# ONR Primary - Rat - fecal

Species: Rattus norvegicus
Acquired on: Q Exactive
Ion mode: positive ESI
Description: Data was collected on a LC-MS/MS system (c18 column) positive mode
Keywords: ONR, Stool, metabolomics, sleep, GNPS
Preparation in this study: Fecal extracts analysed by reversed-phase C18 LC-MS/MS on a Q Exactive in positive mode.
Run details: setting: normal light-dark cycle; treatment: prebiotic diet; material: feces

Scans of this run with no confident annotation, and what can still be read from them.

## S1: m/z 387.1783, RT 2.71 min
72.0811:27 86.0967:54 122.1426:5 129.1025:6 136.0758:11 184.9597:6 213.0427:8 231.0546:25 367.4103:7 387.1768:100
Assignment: Small ions: 136.0758 C8H10NO+, 129.1025 C6H13N2O+, 86.0967 C5H12N+, 72.0811 C4H10N+. No confident formula. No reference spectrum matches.

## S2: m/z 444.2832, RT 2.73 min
70.0658:9[C4H8N+] 72.0811:100[C4H10N+] 86.0965:42[C5H12N+] 186.1245:44[C8H16N3O2+] 201.0871:9[C8H13N2O4+] 214.1187:69[C9H16N3O3+] 218.2673:7 231.1706:12[C11H23N2O3+] 280.0125:7 403.2088:16
Assignment: Likely formula C20H37N5O6 ([M+H]+, ion C20H38N5O6+). (p = 0.83)

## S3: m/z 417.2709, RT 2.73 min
70.0656:18[C4H8N+] 72.0812:8[C4H10N+] 86.0966:100[C5H12N+] 89.0601:5[C4H9O2+] 182.0339:4 229.1548:8[C11H21N2O3+] 245.1872:16[C12H25N2O3+] 295.0922:4 296.2878:4 377.2300:17
Assignment: Likely formula C19H36N4O6 ([M+H]+, ion C19H37N4O6+). Likely class: Polypeptides. A better scan would help confirm this. (p = 0.91)

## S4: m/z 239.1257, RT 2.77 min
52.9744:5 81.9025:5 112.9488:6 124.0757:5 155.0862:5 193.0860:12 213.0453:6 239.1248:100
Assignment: The ion is C11H20NaO4+. This ion alone may not settle the call.

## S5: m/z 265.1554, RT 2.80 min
55.0549:3 72.0811:100[C4H10N+] 75.0266:3 81.0705:2 120.0810:12[C8H10N+] 131.0853:2 145.0659:2 166.0866:15[C9H12NO2+ loss of C5H9NO] 237.1258:2 265.1577:3[C14H21N2O3+ (precursor)]
Assignment: Likely Valylphenylalanine, CC(C)C(N)C(=O)NC(Cc1ccccc1)C(=O)O or a close isomer (C14H20N2O3, [M+H]+). Likely class: Carboxylic acids and derivatives. (p = 0.86).
Possible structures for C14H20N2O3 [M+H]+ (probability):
Valylphenylalanine, CC(C)C(N)C(=O)NC(Cc1ccccc1)C(=O)O (0.38)
not listed (0.62)

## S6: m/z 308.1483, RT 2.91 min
55.0548:39[C4H7+] 68.0662:9 83.0858:61[C6H11+] 84.0811:18[C5H10N+] 95.0494:18[C6H7O+] 97.0648:11[C6H9O+] 126.0919:100[C7H12NO+] 165.0549:15[C9H9O3+] 288.3476:9 308.1508:15[C16H22NO5+ (precursor)]
Assignment: Ion formula probably C16H22NO5+. A better scan would help confirm this. (p = 0.89)

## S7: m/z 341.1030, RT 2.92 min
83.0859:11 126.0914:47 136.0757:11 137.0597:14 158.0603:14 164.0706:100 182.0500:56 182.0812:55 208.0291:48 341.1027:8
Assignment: Small ions: 136.0757 C8H10NO+, 126.0914 C7H12NO+, 83.0859 C6H11+. No confident formula. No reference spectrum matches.

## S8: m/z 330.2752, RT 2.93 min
72.0811:53[C4H10N+] 81.0702:9[C6H9+] 98.0967:17[C6H12N+] 105.0699:9[C8H9+] 116.1072:100[C6H14NO+] 133.1337:73[C6H17N2O+] 285.1831:9 312.1798:16 313.1791:12 330.2753:47[C17H36N3O3+ (precursor)]
Assignment: Likely formula C17H35N3O3 ([M+H]+, ion C17H36N3O3+). (p = 0.74)

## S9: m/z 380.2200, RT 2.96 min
74.0607:9[C3H8NO+] 86.0966:32[C5H12N+] 101.0712:27[C4H9N2O+] 120.0809:13[C8H10N+] 187.1444:100[C9H19N2O2+] 215.1401:12[C10H19N2O3+] 221.1291:61[C12H17N2O2+] 251.1782:19 252.1844:13[C14H24N2O2+•] 254.1983:10
Assignment: Likely formula C19H29N3O5 ([M+H]+, ion C19H30N3O5+). Likely class: Polypeptides. (p = 0.94).
Possible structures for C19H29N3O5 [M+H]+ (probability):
Thr-Phe-Ile, CCC(C)C(NC(=O)C(Cc1ccccc1)NC(=O)C(N)C(C)O)C(=O)O (0.16)
Thr-Phe-Leu, CC(C)CC(NC(=O)C(Cc1ccccc1)NC(=O)C(N)C(C)O)C(=O)O (0.05)
not listed (0.79)

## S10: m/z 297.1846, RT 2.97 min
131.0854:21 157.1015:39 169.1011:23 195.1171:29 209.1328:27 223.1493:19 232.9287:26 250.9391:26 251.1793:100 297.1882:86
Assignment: Precursor loses CH2O2 to 251.1793. Tentative formulas, best first: C20H25O2+ (78% of fragment height). If C20H25O2+: fragment formulas: 251.1793 C19H23+, 223.1493 C17H19+, 209.1328 C16H17+, 195.1171 C15H15+, 169.1011 C13H13+, 157.1015 C12H13+, 131.0854 C10H11+. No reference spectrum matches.

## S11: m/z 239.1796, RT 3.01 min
69.0703:7[C5H9+] 81.0702:8[C6H9+] 89.0604:7 95.0856:12[C7H11+] 145.1007:8[C11H13+ loss of C7H10] 169.1012:14[C13H13+ loss of C5H10] 183.1168:32[C14H15+ loss of C4H8] 193.0851:9 197.1336:10[C15H17+ loss of C3H6] 239.1791:100[C18H23+ (precursor)]
Assignment: Ion formula probably C18H23+. (p = 0.75)

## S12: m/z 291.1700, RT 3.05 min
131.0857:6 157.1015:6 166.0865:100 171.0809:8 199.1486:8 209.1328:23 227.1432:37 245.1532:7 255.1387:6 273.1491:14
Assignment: Tentative formulas, best first: C16H23N2O3+ (83% of fragment height). Top candidate: [M+H]+ of C16H22N2O3. If C16H23N2O3+: peaks explained: 199.1486 C15H19+, 171.0809 C12H11O+, 166.0865 C9H12NO2+, 157.1015 C12H13+, 131.0857 C10H11+. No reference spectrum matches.

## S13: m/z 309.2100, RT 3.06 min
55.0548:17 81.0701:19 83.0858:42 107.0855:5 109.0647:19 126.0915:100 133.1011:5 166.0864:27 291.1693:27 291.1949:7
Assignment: Small ions: 107.0855 C8H11+, 83.0858 C6H11+, 81.0701 C6H9+, 55.0548 C4H7+. No confident formula. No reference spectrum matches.

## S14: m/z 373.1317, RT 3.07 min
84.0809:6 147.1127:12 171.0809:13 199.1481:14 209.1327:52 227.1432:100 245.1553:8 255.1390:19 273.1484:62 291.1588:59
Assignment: Tentative formulas, best first: C17H23ClFN2O4+ (95% of fragment height). If C17H23ClFN2O4+: fragments: 291.1588 C17H23O4+, 273.1484 C17H21O3+, 255.1390 C14H20FO3+, 245.1553 C13H22FO3+, 227.1432 C16H19O+, 209.1327 C16H17+, 199.1481 C15H19+, 147.1127 C6H15N2O2+, 84.0809 C5H10N+. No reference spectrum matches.

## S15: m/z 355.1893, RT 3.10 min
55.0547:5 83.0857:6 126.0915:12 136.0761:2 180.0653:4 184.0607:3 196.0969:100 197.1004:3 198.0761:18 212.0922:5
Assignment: Small ions: 126.0915 C7H12NO+, 83.0857 C6H11+. No confident formula. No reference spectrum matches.

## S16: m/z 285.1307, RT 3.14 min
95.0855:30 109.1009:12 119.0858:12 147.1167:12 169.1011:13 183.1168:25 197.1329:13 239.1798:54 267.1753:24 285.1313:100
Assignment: Ion formula probably C12H22NaO6+. This ion alone may not settle the call.

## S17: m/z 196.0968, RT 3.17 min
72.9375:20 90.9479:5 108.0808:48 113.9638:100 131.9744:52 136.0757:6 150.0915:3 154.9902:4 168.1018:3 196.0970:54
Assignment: The ion is C10H14NO3+. A better scan would help confirm this. Much of the strong signal is not assigned to this ion.

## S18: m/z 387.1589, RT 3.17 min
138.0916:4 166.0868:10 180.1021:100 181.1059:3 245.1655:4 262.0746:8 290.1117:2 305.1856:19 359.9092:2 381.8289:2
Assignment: Small ions: 166.0868 C9H12NO2+. Tentative formulas, best first: C17H27N2O6S+ (73% of fragment height). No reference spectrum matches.

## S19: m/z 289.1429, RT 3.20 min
95.0857:31[C7H11+] 119.0855:10[C9H11+] 130.0653:25 161.0600:100[C10H9O2+] 173.0597:17[C11H9O2+] 215.1792:17 225.1642:54 243.1373:16[C16H19O2+ loss of CH2O2] 243.1743:70 289.1461:46[C17H21O4+ (precursor)]
Assignment: Ion formula probably C17H21O4+. A better scan would help confirm this. (p = 0.70)

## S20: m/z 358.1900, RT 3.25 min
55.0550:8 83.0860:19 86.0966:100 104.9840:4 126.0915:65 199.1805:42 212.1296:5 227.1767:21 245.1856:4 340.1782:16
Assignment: Small ions: 126.0915 C7H12NO+, 86.0966 C5H12N+, 83.0860 C6H11+, 55.0550 C4H7+. No confident formula. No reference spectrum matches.

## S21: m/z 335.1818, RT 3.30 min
81.0703:4[C6H9+] 95.0859:4[C7H11+] 107.0859:4[C8H11+] 109.1012:7[C8H13+] 173.1330:4[C13H17+] 210.1138:13 271.2064:11 317.1734:22[C17H26NaO4+ loss of H2O] 317.2099:7 335.1847:100[C17H28NaO5+ (precursor)]
Assignment: Ion formula probably C17H28NaO5+. A better scan would help confirm this. (p = 0.76)

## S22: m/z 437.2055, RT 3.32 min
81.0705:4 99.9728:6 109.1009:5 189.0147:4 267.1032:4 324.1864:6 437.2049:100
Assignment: The ion is C23H30N2NaO5+. This ion alone may not settle the call.

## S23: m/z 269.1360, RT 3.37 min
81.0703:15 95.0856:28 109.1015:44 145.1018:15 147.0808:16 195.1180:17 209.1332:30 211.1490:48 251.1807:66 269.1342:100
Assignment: Small ions: 145.1018 C11H13+, 109.1015 C8H13+, 95.0856 C7H11+, 81.0703 C6H9+. No confident formula. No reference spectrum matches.

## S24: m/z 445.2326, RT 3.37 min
72.0811:50[C4H10N+] 89.0597:10 137.0598:46[C8H9O2+] 179.0705:16[C10H11O3+] 250.1439:100[C14H20NO3+] 251.1475:7 267.1703:67[C14H23N2O3+] 301.1545:12[C17H21N2O3+] 427.2863:5 445.2377:20[C24H33N2O6+ (precursor)]
Assignment: Tentatively JBIR-94, COc1cc(CCC(=O)NCCCCNC(=O)CCc2ccc(O)c(OC)c2)ccc1O (C24H32N2O6, [M+H]+). Likely class: Phenols. (p = 0.69).
Possible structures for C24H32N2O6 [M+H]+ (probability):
JBIR-94, COc1cc(CCC(=O)NCCCCNC(=O)CCc2ccc(O)c(OC)c2)ccc1O (0.69)
not listed (0.31)

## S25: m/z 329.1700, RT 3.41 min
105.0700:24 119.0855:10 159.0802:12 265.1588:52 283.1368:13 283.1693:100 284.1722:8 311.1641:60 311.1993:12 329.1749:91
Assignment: Small ions: 119.0855 C9H11+, 105.0700 C8H9+. No confident formula. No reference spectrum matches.

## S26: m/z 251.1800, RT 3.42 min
107.0855:6[C8H11+] 135.0805:8 145.1014:19[C11H13+] 181.1018:7[C14H13+ loss of C5H10] 191.1069:9 195.1172:45[C15H15+ loss of C4H8] 209.1329:26[C16H17+ loss of C3H6] 223.1497:6 234.1495:10 251.1801:100[C19H23+ (precursor)]
Assignment: Ion formula probably C19H23+. May be an in-source fragment. (p = 0.81)

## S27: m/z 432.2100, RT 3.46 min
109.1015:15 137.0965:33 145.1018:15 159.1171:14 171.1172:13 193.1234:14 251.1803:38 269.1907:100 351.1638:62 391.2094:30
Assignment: Small ions: 171.1172 C13H15+, 159.1171 C12H15+, 145.1018 C11H13+, 137.0965 C9H13O+, 109.1015 C8H13+. No confident formula. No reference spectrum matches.

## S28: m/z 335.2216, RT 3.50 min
81.0703:27[C6H9+] 95.0855:35[C7H11+] 145.1013:33[C11H13+] 210.1128:100 244.0970:25 253.1956:38[C19H25+ loss of CH6O4] 271.2055:55[C19H27O+ loss of CH2O2 + H2O] 289.2155:26[C19H29O2+ loss of CH2O2] 299.2007:26[C20H27O2+ loss of 2 H2O] 317.2112:32[C20H29O3+ loss of H2O]
Assignment: The ion is C20H31O4+. (p = 1.00).
Possible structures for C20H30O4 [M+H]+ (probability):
C=CC1(C)CC(O)C2(CCC3C(C)(C(=O)O)CCCC3(C)C2=O)C1 (0.10)
not listed (0.90)

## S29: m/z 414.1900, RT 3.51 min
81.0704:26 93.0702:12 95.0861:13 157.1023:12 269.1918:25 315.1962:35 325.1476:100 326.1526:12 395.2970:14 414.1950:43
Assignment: Small ions: 95.0861 C7H11+, 93.0702 C7H9+, 81.0704 C6H9+. No confident formula. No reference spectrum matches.

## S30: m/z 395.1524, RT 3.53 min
109.1013:8[C8H13+] 121.1010:7[C9H13+] 145.1013:15[C11H13+] 161.0964:15[C11H13O+] 187.0760:29[C12H11O2+] 251.1797:36[C19H23+] 269.1897:27[C19H25O+] 315.1588:35[C19H23O4+ loss of CH4O2S] 315.1959:100[C20H27O3+ loss of SO3] 395.1522:62[C20H27O6S+ (precursor)]
Assignment: Ion formula probably C20H27O6S+. This ion alone may not settle the call. (p = 0.54)
